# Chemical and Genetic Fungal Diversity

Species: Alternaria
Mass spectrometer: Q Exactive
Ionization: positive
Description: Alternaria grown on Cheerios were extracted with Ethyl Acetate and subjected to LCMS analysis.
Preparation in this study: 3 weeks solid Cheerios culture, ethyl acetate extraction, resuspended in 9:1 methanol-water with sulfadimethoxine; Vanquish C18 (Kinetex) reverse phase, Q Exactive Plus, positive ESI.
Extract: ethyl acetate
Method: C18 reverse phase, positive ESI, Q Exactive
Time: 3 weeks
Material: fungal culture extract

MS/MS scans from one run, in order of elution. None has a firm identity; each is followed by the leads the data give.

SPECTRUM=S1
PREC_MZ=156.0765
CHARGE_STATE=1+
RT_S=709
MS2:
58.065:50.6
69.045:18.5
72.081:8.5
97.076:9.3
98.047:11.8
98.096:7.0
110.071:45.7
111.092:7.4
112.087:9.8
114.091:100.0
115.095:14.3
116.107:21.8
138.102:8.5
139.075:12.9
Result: Composition C6H10N3O2+; not identified further. (p = 0.97).
Peaks:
  m/z 58.065 C3H8N+ (loss of C3H2N2O2)
  m/z 69.045 C3H5N2+ (loss of C3H5NO2)
  m/z 72.081 C4H10N+ (loss of C2N2O2)
  m/z 97.076 C5H9N2+ (loss of CHNO2)
  m/z 110.071 C5H8N3+ (loss of CH2O2)
  m/z 112.087 C5H10N3+ (loss of CO2)
  m/z 139.075 C6H9N3O+•

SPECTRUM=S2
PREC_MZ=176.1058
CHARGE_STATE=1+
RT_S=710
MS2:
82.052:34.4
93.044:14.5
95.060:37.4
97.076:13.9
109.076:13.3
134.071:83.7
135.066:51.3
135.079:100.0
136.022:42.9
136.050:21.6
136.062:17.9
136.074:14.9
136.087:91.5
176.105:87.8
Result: Best ion formula, uncertain: C11H14NO+. This spectrum alone may not be enough to confirm it. Much of the strong signal is not assigned to this ion.

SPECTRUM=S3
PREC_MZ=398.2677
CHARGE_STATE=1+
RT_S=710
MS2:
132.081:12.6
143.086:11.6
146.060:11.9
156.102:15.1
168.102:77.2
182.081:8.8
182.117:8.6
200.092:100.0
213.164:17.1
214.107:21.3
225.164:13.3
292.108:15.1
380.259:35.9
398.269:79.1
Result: Best ion formula, uncertain: C25H36NO3+. (p = 0.59).
Peaks:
  m/z 132.081 C9H10N+
  m/z 143.086 C11H11+
  m/z 146.060 C9H8NO+
  m/z 156.102 C8H14NO2+
  m/z 168.102 C9H14NO2+
  m/z 182.081 C9H12NO3+
  m/z 182.117 C10H16NO2+
  m/z 213.164 C16H21+
  m/z 225.164 C17H21+
  m/z 380.259 C25H34NO2+ (loss of H2O)
  m/z 398.269 C25H36NO3+ (precursor)
Candidates, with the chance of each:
  CC1CC(C)C2C(C=CC(C3(C)OC3C)C2C(=O)C2=C(O)C(C(C)C)N(C)C2=O)C1 as [M+H-H2O]+ (0.14)
  CC=C(C)C1C(C)=CC2C=CCC(C)C2C1C(O)=C1C(=O)C(C(C)C)N(C)C1=O as [M+H]+ (in silico) (0.04)
  not listed (0.82)

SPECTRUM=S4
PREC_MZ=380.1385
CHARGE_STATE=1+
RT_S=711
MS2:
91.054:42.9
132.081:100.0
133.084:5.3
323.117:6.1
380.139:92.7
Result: Likely Benzomalvin B, CN1C(=O)c2ccccc2-n2c(nc3ccccc3c2=O)C1=Cc1ccccc1 (C24H17N3O2, [M+H]+). Likely class: Pyrimidodiazepines. (p = 0.73).
Peaks:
  m/z 91.054 C7H7+ benzyl/tropylium
  m/z 132.081 C9H10N+
  m/z 323.117 C22H15N2O+ (loss of C2H3NO)
  m/z 380.139 C24H18N3O2+ (precursor)
Candidates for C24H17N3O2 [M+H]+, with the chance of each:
  Benzomalvin B, CN1C(=O)c2ccccc2-n2c(nc3ccccc3c2=O)C1=Cc1ccccc1 (0.73)
  not listed (0.27)

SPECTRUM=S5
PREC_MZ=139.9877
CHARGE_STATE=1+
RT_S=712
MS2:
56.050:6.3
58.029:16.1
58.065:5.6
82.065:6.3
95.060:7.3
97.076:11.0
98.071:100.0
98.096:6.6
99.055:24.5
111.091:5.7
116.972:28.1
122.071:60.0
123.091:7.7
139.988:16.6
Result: Formula: undetermined. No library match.

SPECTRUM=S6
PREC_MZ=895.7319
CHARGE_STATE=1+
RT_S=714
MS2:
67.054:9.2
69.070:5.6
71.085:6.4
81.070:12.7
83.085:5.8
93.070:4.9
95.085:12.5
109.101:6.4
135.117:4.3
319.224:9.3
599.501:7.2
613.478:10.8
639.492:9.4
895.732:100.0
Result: Best ion formula, uncertain: C55H100NaO7+.
Peaks:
  m/z 67.054 C5H7+
  m/z 69.070 C5H9+
  m/z 71.085 C5H11+
  m/z 81.070 C6H9+
  m/z 83.085 C6H11+
  m/z 93.070 C7H9+
  m/z 95.085 C7H11+
  m/z 109.101 C8H13+
  m/z 135.117 C10H15+
  m/z 319.224 C18H32NaO3+
  m/z 613.478 C37H66NaO5+
  m/z 895.732 C55H100NaO7+ (precursor)

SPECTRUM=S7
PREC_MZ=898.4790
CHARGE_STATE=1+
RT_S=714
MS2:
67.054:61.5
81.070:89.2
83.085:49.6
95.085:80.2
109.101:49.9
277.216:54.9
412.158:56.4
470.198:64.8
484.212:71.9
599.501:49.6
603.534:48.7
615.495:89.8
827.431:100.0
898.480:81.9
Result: Small ions: 109.101 C8H13+, 95.085 C7H11+, 83.085 C6H11+, 81.070 C6H9+, 67.054 C5H7+. Formula: undetermined. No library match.

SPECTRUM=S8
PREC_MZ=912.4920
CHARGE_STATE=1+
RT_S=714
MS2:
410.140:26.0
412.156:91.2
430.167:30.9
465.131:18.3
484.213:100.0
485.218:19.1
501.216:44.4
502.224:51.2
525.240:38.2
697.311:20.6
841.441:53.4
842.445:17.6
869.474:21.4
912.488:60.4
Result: Formula: undetermined. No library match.
